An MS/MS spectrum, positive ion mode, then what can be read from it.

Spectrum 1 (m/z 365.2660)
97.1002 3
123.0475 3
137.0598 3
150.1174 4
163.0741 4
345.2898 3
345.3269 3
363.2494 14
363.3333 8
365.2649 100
Small ions: 137.0598 C8H9O2+, 97.1002 C7H13+. Retention time: 8.3 min.

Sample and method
Species: Mus musculus
MS platform: Bruker impact HD (Q-TOF)
Preparation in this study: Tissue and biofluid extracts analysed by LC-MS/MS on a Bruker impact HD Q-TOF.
Sample metadata: time: embryonic day 17.5
Dataset: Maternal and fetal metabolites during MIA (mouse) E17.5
